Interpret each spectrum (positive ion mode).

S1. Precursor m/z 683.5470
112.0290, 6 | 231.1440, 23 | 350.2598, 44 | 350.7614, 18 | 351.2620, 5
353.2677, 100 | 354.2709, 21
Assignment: Ion formula probably C38H76NaO8+. A better scan would help confirm this. Elutes at 7.9 min.

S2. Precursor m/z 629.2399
89.0627, 4 | 105.0348, 2 C7H5O+ | 133.0868, 7 | 163.0743, 2 | 177.1113, 5
189.0132, 3 | 197.2261, 1 C14H29+ | 261.1100, 31 | 262.1143, 5 | 285.2781, 1
286.3116, 2 | 287.0887, 2 | 325.1991, 24 | 326.2036, 5 | 337.1050, 3
409.1269, 35 | 410.1323, 7 | 411.1344, 3 | 415.2552, 1 | 507.2029, 12
508.2054, 3 | 611.4774, 3 | 625.8942, 4 | 626.3942, 3 | 627.4052, 1
629.2388, 100 C34H38NaO10+ (precursor)
Assignment: Ion formula probably C34H38NaO10+. Elutes at 7.8 min.

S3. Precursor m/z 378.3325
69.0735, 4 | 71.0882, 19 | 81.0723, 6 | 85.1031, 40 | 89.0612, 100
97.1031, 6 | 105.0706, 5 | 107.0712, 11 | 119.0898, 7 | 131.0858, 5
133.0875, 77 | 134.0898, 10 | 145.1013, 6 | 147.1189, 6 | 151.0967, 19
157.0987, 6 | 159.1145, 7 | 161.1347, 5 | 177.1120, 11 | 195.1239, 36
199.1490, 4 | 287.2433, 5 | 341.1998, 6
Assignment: Low-mass fragments fit 97.1031 C7H13+, 89.0612 C4H9O2+, 85.1031 C6H13+. Elutes at 7.6 min.

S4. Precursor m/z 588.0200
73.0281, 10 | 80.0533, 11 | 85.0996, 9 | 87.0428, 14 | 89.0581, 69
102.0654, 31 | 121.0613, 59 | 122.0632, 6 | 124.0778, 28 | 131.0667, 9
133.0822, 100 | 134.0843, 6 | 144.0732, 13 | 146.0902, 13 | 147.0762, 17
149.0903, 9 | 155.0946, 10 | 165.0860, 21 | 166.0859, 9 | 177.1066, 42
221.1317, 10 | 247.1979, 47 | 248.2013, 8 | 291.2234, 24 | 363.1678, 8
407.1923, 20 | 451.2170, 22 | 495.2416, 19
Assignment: Low-mass fragments fit 124.0778 C7H10NO+, 89.0581 C4H9O2+, 87.0428 C4H7O2+, 85.0996 C6H13+, 73.0281 C3H5O2+. Elutes at 6.9 min.

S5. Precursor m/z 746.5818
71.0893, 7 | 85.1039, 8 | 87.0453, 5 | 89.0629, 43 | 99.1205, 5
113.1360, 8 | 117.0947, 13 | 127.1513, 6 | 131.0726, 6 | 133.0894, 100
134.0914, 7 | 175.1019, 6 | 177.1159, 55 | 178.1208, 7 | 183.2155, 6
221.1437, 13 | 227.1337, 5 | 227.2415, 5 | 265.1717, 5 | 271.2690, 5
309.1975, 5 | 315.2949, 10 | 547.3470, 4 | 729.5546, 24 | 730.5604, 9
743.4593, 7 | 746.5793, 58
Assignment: Losses from the precursor: NH3 to 729.5546. Low-mass fragments fit 87.0453 C4H7O2+. Elutes at 7.3 min.

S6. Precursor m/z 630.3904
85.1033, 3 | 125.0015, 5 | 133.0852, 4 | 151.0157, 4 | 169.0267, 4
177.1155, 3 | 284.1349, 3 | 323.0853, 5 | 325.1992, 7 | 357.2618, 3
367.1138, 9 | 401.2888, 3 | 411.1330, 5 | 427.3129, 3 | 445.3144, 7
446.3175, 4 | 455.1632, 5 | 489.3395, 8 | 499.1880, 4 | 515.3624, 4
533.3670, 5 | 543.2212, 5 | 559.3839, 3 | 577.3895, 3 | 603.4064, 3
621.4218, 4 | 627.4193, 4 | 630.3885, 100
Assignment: Losses from the precursor: C8H13NO5 to 427.3129. Low-mass fragments fit 85.1033 C6H13+. Elutes at 8.4 min.

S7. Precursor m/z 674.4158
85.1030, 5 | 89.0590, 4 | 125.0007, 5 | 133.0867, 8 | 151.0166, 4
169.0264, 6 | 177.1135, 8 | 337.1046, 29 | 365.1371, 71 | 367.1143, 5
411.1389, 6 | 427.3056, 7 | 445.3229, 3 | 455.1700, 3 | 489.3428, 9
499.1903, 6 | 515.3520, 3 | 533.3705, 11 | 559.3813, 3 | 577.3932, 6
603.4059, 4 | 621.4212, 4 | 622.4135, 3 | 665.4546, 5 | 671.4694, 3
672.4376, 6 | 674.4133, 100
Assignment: Low-mass fragments fit 89.0590 C4H9O2+, 85.1030 C6H13+. Elutes at 8.4 min.

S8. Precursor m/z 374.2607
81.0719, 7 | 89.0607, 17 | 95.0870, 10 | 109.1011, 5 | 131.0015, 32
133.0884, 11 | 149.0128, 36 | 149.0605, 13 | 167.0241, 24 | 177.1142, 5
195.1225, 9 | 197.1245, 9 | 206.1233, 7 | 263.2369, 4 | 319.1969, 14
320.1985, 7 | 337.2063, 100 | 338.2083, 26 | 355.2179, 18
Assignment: Low-mass fragments fit 95.0870 C7H11+, 89.0607 C4H9O2+, 81.0719 C6H9+. Elutes at 7.7 min.

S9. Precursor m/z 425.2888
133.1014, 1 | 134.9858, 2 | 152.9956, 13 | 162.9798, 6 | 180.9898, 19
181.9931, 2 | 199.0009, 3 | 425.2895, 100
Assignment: The ion is C22H42NaO6+. This ion alone may not settle the call. Elutes at 8.2 min.

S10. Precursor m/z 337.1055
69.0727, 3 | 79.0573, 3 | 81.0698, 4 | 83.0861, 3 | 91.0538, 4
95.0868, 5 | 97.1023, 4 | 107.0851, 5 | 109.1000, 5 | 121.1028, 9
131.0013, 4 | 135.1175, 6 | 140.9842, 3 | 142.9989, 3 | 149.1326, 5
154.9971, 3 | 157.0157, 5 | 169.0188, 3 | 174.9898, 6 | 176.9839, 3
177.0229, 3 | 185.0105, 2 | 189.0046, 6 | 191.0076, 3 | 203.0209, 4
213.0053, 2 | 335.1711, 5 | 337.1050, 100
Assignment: Ion formula probably C18H18NaO5+. A better scan would help confirm this. Elutes at 8.1 min.

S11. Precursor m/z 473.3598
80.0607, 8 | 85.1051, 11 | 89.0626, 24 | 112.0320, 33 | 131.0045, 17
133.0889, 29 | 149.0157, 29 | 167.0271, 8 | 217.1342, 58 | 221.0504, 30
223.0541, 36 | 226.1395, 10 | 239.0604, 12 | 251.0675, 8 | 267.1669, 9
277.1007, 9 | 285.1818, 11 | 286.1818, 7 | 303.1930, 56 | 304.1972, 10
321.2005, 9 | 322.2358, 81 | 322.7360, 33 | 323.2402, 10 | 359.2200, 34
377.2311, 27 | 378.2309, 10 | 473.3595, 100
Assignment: Ion formula probably C30H49O4+. A better scan would help confirm this. Elutes at 7.2 min.

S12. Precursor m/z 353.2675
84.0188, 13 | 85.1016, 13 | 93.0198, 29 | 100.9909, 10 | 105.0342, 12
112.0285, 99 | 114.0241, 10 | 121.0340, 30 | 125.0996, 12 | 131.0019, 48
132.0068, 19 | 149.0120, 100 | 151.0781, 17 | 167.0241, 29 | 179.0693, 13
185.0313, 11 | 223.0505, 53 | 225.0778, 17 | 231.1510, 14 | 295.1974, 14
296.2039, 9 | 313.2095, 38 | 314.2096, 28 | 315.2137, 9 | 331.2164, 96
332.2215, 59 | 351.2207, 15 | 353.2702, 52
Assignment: Ion formula probably C19H38NaO4+. This ion alone may not settle the call. Much of the strong signal is not assigned to this ion. Elutes at 7.9 min.

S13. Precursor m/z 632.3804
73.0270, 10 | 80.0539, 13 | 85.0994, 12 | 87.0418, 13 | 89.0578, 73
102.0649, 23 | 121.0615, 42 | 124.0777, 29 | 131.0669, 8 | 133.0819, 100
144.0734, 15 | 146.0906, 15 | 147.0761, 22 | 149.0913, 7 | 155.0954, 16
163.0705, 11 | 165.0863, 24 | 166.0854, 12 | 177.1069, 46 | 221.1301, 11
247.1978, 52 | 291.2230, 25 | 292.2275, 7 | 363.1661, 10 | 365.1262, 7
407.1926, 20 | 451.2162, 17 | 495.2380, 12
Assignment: Low-mass fragments fit 124.0777 C7H10NO+, 102.0649 C3H8N3O+, 73.0270 C3H5O2+. Elutes at 6.9 min.

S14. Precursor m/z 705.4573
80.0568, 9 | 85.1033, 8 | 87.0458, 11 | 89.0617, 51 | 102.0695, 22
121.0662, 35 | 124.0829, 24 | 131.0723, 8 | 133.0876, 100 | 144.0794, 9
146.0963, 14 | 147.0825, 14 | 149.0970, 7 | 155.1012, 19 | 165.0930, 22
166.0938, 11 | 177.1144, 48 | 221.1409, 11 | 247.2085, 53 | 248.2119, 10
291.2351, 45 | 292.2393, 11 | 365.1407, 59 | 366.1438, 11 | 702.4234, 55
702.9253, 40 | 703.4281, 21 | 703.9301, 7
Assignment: Low-mass fragments fit 89.0617 C4H9O2+, 87.0458 C4H7O2+, 85.1033 C6H13+. Elutes at 7.0 min.

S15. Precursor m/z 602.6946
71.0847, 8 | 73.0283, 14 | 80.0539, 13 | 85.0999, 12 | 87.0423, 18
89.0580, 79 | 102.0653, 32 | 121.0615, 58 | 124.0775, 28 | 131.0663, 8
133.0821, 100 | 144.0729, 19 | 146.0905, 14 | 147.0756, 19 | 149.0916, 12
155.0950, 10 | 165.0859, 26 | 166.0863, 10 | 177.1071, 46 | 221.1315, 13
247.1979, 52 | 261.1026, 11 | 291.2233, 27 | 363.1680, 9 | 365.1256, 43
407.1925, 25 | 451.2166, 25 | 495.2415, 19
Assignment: Low-mass fragments fit 147.0756 C5H11N2O3+, 85.0999 C6H13+, 73.0283 C3H5O2+, 71.0847 C5H11+. Elutes at 6.9 min.

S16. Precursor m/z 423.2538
134.9853, 11 C3H4O4P+ | 152.9958, 48 C3H6O5P+ | 162.9801, 36 C4H4O5P+ | 180.9909, 100 C4H6O6P+ | 181.9942, 5
199.0015, 15 | 237.0539, 4 C8H14O6P+ (loss of C12H26O)
Assignment: Tentatively dibutyl 2-dibutoxyphosphorylbutanedioate, CCCCOC(=O)CC(C(=O)OCCCC)P(=O)(OCCCC)OCCCC (C20H39O7P, [M+H]+). A better scan would help confirm this. Elutes at 7.5 min.
Chance of each structure for C20H39O7P [M+H]+: dibutyl 2-dibutoxyphosphorylbutanedioate, CCCCOC(=O)CC(C(=O)OCCCC)P(=O)(OCCCC)OCCCC 57%; something else 43%

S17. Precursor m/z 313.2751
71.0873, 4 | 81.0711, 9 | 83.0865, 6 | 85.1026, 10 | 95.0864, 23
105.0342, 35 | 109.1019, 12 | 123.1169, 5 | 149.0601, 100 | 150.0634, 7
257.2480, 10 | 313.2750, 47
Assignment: The ion is C19H37O3+. A better scan would help confirm this. Elutes at 7.9 min.

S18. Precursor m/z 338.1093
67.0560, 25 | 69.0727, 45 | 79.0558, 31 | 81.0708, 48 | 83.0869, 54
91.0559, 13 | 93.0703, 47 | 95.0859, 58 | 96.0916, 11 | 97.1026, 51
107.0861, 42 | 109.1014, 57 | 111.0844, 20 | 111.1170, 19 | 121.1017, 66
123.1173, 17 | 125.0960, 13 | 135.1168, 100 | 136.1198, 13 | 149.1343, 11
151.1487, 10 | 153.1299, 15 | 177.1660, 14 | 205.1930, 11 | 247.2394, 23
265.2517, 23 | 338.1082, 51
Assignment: Ion formula probably C18H18NaO5+. The selected precursor is its M+1 isotope peak. Elutes at 8.0 min.

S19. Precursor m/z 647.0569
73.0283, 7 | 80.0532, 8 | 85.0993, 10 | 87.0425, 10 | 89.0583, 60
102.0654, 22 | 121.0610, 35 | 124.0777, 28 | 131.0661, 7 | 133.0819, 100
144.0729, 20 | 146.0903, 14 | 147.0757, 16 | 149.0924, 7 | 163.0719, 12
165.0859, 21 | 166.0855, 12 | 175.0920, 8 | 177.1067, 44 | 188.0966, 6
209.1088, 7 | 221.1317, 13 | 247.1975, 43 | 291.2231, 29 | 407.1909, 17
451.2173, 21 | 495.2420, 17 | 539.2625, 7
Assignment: Low-mass fragments fit 124.0777 C7H10NO+, 89.0583 C4H9O2+, 87.0425 C4H7O2+, 73.0283 C3H5O2+. Elutes at 6.9 min.

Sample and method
Source: Homo sapiens
MS platform: maXis
Preparation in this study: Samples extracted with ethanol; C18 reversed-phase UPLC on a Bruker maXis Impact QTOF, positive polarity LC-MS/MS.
Clinical group: healthy late preterm infant
Material: feces
Method: C18 RP-UPLC maXis Impact positive mode
Keywords: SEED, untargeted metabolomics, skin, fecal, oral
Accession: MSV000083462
